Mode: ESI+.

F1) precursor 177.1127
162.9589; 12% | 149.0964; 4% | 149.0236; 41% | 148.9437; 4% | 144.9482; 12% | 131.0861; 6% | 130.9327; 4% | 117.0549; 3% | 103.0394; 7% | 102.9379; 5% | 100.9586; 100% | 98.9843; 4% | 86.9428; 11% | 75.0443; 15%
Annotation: By mass alone: 103.0394 C4H7O3+, 75.0443 C3H7O2+. RT 568 s.

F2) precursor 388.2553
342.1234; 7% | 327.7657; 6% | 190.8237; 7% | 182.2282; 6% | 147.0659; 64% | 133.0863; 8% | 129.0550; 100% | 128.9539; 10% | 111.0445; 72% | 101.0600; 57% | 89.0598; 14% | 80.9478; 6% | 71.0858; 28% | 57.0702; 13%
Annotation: Reads as magnesium adduct ion (MgC18H38NO6+). Confidence 0.58. RT 559 s.

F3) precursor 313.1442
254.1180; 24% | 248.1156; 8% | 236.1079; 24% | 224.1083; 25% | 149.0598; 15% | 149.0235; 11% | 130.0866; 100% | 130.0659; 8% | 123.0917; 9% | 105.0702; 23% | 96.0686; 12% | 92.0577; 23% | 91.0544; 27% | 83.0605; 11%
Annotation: By mass alone: 149.0235 C8H5O3+, 130.0866 C6H12NO2+, 130.0659 C9H8N+, 123.0917 C7H11N2+, 105.0702 C8H9+, 91.0544 C7H7+, 83.0605 C4H7N2+. Often a marker: 91.0544 (benzyl or tropylium); isomers are possible. RT 600 s.

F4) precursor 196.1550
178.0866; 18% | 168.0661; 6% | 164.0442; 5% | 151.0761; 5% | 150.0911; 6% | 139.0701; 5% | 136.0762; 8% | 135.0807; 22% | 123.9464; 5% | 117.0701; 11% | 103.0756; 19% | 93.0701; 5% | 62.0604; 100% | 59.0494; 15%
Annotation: Ion formula C8H22NO4+; adduct and structure open. Class: Organooxygen compounds. A better scan would help confirm this. Confidence 0.98. RT 596 s.
Annotated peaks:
- 59.0494 C3H7O+
- 93.0701 C7H9+
- 103.0756 C5H11O2+

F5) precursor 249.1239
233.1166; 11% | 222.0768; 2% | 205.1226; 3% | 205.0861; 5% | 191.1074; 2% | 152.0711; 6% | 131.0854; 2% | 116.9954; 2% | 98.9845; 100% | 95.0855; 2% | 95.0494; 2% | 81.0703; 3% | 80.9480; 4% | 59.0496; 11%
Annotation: By mass alone: 152.0711 C8H10NO2+, 59.0496 C3H7O+. RT 607 s.

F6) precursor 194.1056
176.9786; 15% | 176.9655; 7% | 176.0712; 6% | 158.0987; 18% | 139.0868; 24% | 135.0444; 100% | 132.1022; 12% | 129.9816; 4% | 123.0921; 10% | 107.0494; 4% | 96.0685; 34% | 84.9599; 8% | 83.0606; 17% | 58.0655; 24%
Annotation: By mass alone: 139.0868 C7H11N2O+, 123.0921 C7H11N2+, 83.0606 C4H7N2+, 58.0655 C3H8N+. RT 584 s.

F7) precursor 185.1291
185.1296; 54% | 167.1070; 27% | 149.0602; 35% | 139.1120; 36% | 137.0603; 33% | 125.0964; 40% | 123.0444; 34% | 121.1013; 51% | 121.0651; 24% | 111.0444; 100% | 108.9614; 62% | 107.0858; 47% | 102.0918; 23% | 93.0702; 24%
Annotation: Ion formula probably C9H17N2O2+. A better scan would help confirm this. Confidence 0.87. RT 600 s.
Annotated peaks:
- 93.0702 C7H9+
- 102.0918 C5H12NO+
- 107.0858 C8H11+
- 111.0444 C6H7O2+
- 121.0651 C8H9O+
- 125.0964 C8H13O+
- 185.1296 precursor

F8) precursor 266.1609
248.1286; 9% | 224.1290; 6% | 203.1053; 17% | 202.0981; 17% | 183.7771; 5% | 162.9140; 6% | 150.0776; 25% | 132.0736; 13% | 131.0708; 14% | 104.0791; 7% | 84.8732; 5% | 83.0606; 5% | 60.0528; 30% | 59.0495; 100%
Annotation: Ion formula probably C11H24NO6+. This spectrum alone may not be enough to confirm it. Confidence 0.61. RT 563 s.
Annotated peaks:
- 59.0495 C3H7O+
- 131.0708 C6H11O3+

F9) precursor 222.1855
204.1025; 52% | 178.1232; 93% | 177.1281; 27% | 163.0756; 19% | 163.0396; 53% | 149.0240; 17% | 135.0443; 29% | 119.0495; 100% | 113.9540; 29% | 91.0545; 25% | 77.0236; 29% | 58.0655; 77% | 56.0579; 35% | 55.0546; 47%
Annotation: C14H24NO+; most likely C14H23NO as [M+H]+. No structure assigned. Confidence 0.75. RT 585 s.
Annotated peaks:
- 55.0546 C4H7+
- 58.0655 C3H8N+
- 91.0545 C7H7+
- 119.0495 C8H7O+
- 177.1281 C12H17O+
- 178.1232 C11H16NO+
Candidates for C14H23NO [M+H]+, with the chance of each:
- Tapentadol, CCC(c1cccc(O)c1)C(C)CN(C)C, p=0.15
- something else, p=0.85

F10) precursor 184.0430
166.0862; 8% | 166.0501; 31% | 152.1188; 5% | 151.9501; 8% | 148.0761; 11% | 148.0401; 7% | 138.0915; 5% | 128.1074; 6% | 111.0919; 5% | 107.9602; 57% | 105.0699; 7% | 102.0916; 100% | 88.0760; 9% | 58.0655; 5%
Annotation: By mass alone: 105.0699 C8H9+. RT 564 s.

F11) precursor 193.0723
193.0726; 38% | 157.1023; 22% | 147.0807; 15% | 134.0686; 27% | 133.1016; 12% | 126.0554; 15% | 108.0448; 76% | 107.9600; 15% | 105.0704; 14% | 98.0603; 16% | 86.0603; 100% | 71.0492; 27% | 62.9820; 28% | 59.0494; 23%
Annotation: Formula candidates: C8H9N4O2+ 0.35. By mass alone: 126.0554 C6H8NO2+, 108.0448 C6H6NO+, 98.0603 C5H8NO+, 86.0603 C4H8NO+, 71.0492 C4H7O+, 59.0494 C3H7O+. RT 571 s.

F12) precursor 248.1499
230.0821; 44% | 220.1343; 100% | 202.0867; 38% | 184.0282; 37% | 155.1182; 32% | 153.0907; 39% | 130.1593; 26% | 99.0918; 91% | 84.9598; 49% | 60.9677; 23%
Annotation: By mass alone: 155.1182 C8H15N2O+, 130.1593 C8H20N+, 99.0918 C5H11N2+. RT 593 s.

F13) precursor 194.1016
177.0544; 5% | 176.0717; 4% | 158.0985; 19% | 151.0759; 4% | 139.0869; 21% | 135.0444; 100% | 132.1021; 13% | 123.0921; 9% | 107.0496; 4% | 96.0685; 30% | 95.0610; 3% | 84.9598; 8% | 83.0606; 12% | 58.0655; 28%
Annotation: By mass alone: 132.1021 C6H14NO2+, 83.0606 C4H7N2+, 58.0655 C3H8N+. RT 589 s.

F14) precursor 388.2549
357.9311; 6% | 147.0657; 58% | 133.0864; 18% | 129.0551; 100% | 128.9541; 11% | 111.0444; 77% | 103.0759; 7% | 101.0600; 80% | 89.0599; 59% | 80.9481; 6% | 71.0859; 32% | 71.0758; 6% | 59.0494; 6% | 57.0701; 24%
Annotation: Reads as magnesium adduct ion (MgC18H38NO6+). Confidence 0.58. RT 587 s.

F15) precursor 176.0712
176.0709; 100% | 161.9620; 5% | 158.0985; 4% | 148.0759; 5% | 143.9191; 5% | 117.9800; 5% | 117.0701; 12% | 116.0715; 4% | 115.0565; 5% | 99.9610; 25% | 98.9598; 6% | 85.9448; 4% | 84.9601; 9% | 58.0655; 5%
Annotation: Ion formula probably C10H10NO2+. This spectrum alone may not be enough to confirm it. RT 597 s.

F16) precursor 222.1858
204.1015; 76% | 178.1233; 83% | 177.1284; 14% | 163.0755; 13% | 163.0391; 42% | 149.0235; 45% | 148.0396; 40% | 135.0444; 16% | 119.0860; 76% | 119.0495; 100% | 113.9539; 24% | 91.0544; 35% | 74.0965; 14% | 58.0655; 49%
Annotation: C14H24NO+; most likely C14H23NO as [M+H]+. No structure assigned. Confidence 0.76. RT 615 s.
Annotated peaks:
- 58.0655 C3H8N+
- 74.0965 C4H12N+
- 91.0544 C7H7+
- 119.0495 C8H7O+
- 119.0860 C9H11+
- 177.1284 C12H17O+
- 178.1233 C11H16NO+
Candidates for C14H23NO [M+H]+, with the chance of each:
- Tapentadol, CCC(c1cccc(O)c1)C(C)CN(C)C, p=0.15
- something else, p=0.85

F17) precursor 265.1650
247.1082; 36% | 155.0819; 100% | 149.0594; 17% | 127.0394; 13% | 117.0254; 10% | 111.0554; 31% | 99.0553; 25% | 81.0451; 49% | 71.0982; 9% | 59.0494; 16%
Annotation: By mass alone: 155.0819 C7H11N2O2+, 111.0554 C5H7N2O+, 99.0553 C4H7N2O+, 81.0451 C4H5N2+, 59.0494 C3H7O+. RT 604 s.

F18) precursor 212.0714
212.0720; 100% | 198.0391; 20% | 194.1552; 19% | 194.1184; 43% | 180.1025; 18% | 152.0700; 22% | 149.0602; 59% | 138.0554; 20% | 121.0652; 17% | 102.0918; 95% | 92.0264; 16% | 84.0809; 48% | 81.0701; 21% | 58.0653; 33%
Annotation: By mass alone: 58.0653 C3H8N+. RT 604 s.

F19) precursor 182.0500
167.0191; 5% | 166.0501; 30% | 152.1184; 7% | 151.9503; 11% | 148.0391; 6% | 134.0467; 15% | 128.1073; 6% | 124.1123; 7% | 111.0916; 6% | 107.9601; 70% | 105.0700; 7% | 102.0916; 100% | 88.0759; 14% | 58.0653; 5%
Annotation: Mass differences fit CH4S to 134.0467. By mass alone: 134.0467 C5H4N5+, 105.0700 C8H9+, 102.0916 C5H12NO+, 88.0759 C4H10NO+, 58.0653 C3H8N+. RT 577 s.

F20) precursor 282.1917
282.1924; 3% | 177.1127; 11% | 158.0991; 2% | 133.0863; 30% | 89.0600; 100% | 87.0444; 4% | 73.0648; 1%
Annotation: [M+NH4]+ of C12H24O6, probably 18-Crown-6, C1COCCOCCOCCOCCOCCO1. Class: Organooxygen compounds. Confidence 0.79. RT 576 s.
Annotated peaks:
- 89.0600 C4H9O2+
- 133.0863 C6H13O3+
- 177.1127 C8H17O4+
- 282.1924 precursor
Candidates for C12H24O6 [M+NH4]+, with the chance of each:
- 18-Crown-6, C1COCCOCCOCCOCCOCCO1, p=0.79
- something else, p=0.21

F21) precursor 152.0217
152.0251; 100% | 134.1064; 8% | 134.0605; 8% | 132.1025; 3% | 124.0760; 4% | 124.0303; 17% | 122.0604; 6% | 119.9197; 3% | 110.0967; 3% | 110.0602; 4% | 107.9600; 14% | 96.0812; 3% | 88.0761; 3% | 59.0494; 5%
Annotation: No annotation. RT 606 s.

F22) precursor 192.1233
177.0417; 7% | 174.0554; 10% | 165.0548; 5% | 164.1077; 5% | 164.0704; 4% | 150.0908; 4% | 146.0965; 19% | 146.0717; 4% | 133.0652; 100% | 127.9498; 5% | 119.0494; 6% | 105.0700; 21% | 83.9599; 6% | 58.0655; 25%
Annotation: Ion formula probably C8H18NO4+. This spectrum alone may not be enough to confirm it. RT 591 s.

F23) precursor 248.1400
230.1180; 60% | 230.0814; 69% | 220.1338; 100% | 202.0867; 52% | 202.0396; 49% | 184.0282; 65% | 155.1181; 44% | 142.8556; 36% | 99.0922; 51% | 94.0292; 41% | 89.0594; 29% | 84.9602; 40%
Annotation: Ion formula C13H18N3O2+; adduct and structure open. A better scan would help confirm this. RT 595 s.

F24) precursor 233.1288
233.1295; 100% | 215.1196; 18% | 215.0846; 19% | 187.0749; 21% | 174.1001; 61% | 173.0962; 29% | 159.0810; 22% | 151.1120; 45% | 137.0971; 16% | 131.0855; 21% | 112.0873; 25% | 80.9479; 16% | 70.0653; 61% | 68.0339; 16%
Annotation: Ion formula probably C13H17N2O2+. A better scan would help confirm this. Confidence 0.69. RT 586 s.
Annotated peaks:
- 70.0653 C4H8N+
- 131.0855 C10H11+
- 137.0971 C9H13O+
- 151.1120 C10H15O+
- 159.0810 C11H11O+
- 173.0962 C12H13O+
- 233.1295 precursor

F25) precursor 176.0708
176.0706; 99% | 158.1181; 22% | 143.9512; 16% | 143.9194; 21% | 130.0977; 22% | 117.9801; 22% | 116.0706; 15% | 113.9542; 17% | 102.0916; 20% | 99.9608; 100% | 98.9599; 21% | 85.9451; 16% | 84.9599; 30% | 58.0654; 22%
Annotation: Ion formula probably C10H10NO2+. This spectrum alone may not be enough to confirm it. Much of the strong signal is not assigned to this ion. RT 576 s.

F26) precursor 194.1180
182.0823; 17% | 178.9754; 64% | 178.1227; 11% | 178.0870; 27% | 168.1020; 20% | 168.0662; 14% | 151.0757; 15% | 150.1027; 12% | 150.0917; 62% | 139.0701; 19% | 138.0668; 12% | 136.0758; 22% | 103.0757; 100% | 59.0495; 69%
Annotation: C11H16NO2+; most likely C11H15NO2 as [M+H]+. No structure assigned. Confidence 0.80. RT 582 s.
Annotated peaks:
- 59.0495 C3H7O+
- 103.0757 C5H11O2+
- 136.0758 C8H10NO+
- 150.0917 C9H12NO+
- 151.0757 C9H11O2+
- 168.1020 C9H14NO2+
- 178.0870 C10H12NO2+

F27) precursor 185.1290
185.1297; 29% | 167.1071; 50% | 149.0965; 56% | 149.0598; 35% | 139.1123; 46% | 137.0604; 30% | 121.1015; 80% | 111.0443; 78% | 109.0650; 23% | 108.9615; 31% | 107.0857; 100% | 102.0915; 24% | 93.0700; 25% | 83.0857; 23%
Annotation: Ion formula probably C9H17N2O2+. A better scan would help confirm this. Confidence 0.87. RT 567 s.
Annotated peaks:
- 83.0857 C6H11+
- 93.0700 C7H9+
- 102.0915 C5H12NO+
- 107.0857 C8H11+
- 109.0650 C7H9O+
- 111.0443 C6H7O2+
- 185.1297 precursor

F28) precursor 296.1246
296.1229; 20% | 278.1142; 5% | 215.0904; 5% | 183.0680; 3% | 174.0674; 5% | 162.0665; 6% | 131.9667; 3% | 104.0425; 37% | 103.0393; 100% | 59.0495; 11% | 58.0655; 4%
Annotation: By mass alone: 103.0393 C4H7O3+, 59.0495 C3H7O+. RT 565 s.

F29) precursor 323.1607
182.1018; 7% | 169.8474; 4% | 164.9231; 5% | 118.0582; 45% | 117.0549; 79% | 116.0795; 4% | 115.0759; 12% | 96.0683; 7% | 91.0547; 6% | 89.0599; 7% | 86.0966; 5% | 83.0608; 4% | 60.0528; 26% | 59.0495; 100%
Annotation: Ion formula probably C16H23N2O5+. This spectrum alone may not be enough to confirm it. Confidence 0.67. RT 584 s.
Annotated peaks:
- 59.0495 C3H7O+
- 83.0608 C4H7N2+
- 86.0966 C5H12N+
- 89.0599 C4H9O2+
- 91.0547 C7H7+
- 115.0759 C6H11O2+
- 117.0549 C5H9O3+

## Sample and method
Acquired on: Q Exactive
Preparation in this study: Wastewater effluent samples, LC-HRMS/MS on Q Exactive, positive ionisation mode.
Method: positive mode LC-MS/MS Q Exactive
Material: wastewater effluent
Study: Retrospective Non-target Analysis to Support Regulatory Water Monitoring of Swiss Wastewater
